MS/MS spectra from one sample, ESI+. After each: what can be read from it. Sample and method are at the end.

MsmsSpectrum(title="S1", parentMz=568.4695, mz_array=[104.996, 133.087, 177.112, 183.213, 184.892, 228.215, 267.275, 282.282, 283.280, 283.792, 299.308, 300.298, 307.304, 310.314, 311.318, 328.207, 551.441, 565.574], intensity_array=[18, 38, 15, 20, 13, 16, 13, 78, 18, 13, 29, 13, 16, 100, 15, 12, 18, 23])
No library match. Formula: undetermined. Precursor loses NH3 to 551.441. Retention time: 577 s.

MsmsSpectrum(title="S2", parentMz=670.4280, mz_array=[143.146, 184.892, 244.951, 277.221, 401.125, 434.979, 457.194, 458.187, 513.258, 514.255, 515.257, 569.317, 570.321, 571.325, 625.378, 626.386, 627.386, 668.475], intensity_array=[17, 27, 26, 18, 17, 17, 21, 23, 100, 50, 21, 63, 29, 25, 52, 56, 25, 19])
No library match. Formula: undetermined. Precursor loses C2H7N to 625.378. Retention time: 591 s.

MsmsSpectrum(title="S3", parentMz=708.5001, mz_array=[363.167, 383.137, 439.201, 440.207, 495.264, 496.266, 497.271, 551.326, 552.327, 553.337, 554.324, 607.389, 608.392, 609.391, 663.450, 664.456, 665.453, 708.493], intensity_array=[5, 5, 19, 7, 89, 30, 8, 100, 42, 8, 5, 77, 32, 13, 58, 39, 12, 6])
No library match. Formula candidates: C40H70NO9+ (score 0.20, explains 96%). Precursor loses C2H7N to 663.450. Retention time: 623 s.

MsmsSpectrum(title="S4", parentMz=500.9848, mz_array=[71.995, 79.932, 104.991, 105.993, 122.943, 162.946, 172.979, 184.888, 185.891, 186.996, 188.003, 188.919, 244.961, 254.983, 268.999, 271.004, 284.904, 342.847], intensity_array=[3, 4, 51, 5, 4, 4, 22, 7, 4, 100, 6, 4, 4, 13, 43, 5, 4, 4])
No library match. Formula candidates: C17H23BrKN2O4S2+ (score 0.34, explains 97%). Retention time: 641 s.

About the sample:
MS platform: impact
Sample metadata: material: sea surface water; extract: C18 solid-phase filter; method: injection 20 uL
Dataset: CAICE CARB C18 Aerosol Headspace Samples Maxis Impact LCMS Runs
Tags: CAICE
